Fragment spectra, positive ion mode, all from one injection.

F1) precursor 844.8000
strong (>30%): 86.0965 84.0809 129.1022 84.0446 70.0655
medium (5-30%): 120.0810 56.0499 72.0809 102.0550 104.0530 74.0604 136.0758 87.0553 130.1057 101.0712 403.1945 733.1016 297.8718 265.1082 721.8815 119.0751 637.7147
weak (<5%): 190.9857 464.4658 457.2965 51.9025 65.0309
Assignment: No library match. No formula scored well. Fragments with one fitting formula: 120.0810 C8H10N+, 102.0550 C4H8NO2+, 101.0712 C4H9N2O+, 87.0553 C3H7N2O+, 86.0965 C5H12N+, 84.0809 C5H10N+, 84.0446 C4H6NO+, 74.0604 C3H8NO+, 72.0809 C4H10N+, 70.0655 C4H8N+, 56.0499 C3H6N+. Often a marker: 120.0810 (phenylalanine immonium), 86.0965 (leucine or isoleucine immonium), 84.0809 (lysine or pipecolate immonium); isomers are possible. Retention time: 721 s.

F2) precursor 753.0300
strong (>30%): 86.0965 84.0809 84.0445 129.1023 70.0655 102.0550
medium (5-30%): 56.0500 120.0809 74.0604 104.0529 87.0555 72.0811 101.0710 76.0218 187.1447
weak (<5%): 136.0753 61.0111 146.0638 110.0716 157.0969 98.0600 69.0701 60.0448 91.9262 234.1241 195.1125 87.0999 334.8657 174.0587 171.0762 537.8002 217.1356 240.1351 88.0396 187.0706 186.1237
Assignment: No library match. No formula scored well. Fragments with one fitting formula: 120.0809 C8H10N+, 102.0550 C4H8NO2+, 101.0710 C4H9N2O+, 87.0555 C3H7N2O+, 86.0965 C5H12N+, 84.0809 C5H10N+, 84.0445 C4H6NO+, 74.0604 C3H8NO+, 72.0811 C4H10N+, 70.0655 C4H8N+, 56.0500 C3H6N+. Often a marker: 120.0809 (phenylalanine immonium), 86.0965 (leucine or isoleucine immonium), 84.0809 (lysine or pipecolate immonium); isomers are possible. Retention time: 721 s.

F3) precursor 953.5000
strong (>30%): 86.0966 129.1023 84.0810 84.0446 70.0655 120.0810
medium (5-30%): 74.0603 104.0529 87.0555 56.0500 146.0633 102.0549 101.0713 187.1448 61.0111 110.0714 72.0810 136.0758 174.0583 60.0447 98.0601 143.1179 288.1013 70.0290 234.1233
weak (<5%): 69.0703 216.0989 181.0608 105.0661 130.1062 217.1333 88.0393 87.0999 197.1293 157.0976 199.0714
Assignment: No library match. No formula scored well. Fragments with one fitting formula: 136.0758 C8H10NO+, 120.0810 C8H10N+, 110.0714 C5H8N3+, 102.0549 C4H8NO2+, 101.0713 C4H9N2O+, 87.0555 C3H7N2O+, 86.0966 C5H12N+, 84.0810 C5H10N+, 84.0446 C4H6NO+, 74.0603 C3H8NO+, 72.0810 C4H10N+, 70.0655 C4H8N+, 70.0290 C3H4NO+, 60.0447 C2H6NO+, 56.0500 C3H6N+. Often a marker: 120.0810 (phenylalanine immonium), 86.0966 (leucine or isoleucine immonium), 84.0810 (lysine or pipecolate immonium); isomers are possible. Retention time: 722 s.

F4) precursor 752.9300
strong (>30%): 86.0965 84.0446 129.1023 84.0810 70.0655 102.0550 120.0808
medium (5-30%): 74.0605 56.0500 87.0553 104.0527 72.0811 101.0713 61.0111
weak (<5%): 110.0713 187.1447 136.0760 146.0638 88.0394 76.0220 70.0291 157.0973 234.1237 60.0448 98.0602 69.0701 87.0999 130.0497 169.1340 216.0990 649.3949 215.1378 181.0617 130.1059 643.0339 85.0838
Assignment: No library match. No formula scored well. Fragments with one fitting formula: 120.0808 C8H10N+, 102.0550 C4H8NO2+, 101.0713 C4H9N2O+, 87.0553 C3H7N2O+, 86.0965 C5H12N+, 84.0810 C5H10N+, 84.0446 C4H6NO+, 74.0605 C3H8NO+, 72.0811 C4H10N+, 70.0655 C4H8N+, 56.0500 C3H6N+. Often a marker: 120.0808 (phenylalanine immonium), 86.0965 (leucine or isoleucine immonium), 84.0810 (lysine or pipecolate immonium); isomers are possible. Retention time: 722 s.

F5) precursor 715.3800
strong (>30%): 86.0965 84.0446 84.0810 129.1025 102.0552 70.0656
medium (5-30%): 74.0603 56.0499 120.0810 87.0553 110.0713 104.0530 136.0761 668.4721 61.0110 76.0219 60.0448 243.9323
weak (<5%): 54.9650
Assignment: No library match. No formula scored well. Fragments with one fitting formula: 136.0761 C8H10NO+, 129.1025 C6H13N2O+, 120.0810 C8H10N+, 110.0713 C5H8N3+, 102.0552 C4H8NO2+, 87.0553 C3H7N2O+, 86.0965 C5H12N+, 84.0810 C5H10N+, 84.0446 C4H6NO+, 74.0603 C3H8NO+, 70.0656 C4H8N+, 60.0448 C2H6NO+, 56.0499 C3H6N+. Often a marker: 120.0810 (phenylalanine immonium), 86.0965 (leucine or isoleucine immonium), 84.0810 (lysine or pipecolate immonium); isomers are possible. Retention time: 723 s.

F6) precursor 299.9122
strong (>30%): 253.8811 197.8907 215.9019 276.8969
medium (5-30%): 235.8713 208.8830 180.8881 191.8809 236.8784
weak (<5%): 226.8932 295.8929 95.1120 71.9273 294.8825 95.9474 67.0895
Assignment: Reads as inorganic or metal-containing ion. Confidence 0.80. Retention time: 723 s.

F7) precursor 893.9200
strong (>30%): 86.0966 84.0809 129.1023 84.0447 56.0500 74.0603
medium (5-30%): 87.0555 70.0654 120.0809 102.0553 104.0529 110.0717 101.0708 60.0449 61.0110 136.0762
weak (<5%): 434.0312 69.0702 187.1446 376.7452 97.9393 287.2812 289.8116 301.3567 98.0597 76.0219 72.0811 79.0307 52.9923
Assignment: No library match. No formula scored well. Fragments with one fitting formula: 136.0762 C8H10NO+, 120.0809 C8H10N+, 102.0553 C4H8NO2+, 101.0708 C4H9N2O+, 87.0555 C3H7N2O+, 86.0966 C5H12N+, 84.0809 C5H10N+, 84.0447 C4H6NO+, 74.0603 C3H8NO+, 70.0654 C4H8N+, 60.0449 C2H6NO+, 56.0500 C3H6N+. Often a marker: 120.0809 (phenylalanine immonium), 86.0966 (leucine or isoleucine immonium), 84.0809 (lysine or pipecolate immonium); isomers are possible. Retention time: 724 s.

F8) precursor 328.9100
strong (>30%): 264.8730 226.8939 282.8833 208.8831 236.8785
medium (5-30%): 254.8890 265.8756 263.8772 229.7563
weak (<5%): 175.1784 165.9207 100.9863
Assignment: Reads as inorganic or metal-containing ion. Confidence 0.80. Retention time: 724 s.

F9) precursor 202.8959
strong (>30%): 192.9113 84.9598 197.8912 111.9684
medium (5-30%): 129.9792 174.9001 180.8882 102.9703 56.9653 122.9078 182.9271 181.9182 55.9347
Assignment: Reads as inorganic or metal-containing ion. Confidence 0.80. Retention time: 725 s.

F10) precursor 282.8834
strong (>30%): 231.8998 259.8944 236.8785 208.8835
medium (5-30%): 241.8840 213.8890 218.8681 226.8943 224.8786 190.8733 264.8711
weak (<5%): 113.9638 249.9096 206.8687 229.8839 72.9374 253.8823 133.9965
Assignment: Reads as inorganic or metal-containing ion. Confidence 0.80. Retention time: 725 s.

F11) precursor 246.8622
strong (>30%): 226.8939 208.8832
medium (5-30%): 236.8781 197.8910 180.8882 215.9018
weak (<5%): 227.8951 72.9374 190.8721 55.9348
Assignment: Reads as inorganic or metal-containing ion. Confidence 0.80. Retention time: 728 s.

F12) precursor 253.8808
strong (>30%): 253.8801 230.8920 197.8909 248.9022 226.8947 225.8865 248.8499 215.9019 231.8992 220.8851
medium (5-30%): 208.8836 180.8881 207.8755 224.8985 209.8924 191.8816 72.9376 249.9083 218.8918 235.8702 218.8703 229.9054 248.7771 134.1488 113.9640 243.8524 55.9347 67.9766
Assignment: Reads as inorganic or metal-containing ion. Confidence 0.80. Retention time: 729 s.

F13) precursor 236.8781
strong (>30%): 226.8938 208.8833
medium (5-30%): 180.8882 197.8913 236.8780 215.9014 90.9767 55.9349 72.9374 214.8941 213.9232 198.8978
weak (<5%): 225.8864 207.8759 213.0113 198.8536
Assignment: Reads as inorganic or metal-containing ion. Confidence 0.80. Retention time: 730 s.

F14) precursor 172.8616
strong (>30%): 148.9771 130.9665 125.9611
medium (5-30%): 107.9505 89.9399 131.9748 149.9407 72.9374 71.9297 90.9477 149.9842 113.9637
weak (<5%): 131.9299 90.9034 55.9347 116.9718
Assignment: Reads as inorganic or metal-containing ion. Confidence 0.80. Retention time: 731 s.

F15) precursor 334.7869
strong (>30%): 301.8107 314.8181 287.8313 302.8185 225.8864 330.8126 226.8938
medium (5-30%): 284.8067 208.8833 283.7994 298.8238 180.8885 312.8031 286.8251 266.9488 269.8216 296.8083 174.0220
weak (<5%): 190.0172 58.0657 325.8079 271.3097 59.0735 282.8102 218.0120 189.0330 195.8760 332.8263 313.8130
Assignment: Reads as inorganic or metal-containing ion. Confidence 0.80. Retention time: 732 s.

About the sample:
Source: Mus musculus
Instrument: Q Exactive
Preparation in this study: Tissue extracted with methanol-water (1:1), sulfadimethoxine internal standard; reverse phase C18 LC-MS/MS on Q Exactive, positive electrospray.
This injection: method: reverse phase C18, positive ESI, Q Exactive; extract: methanol-water (1:1); material: liver
Data set: ABX 3D Mouse Plates 1-16
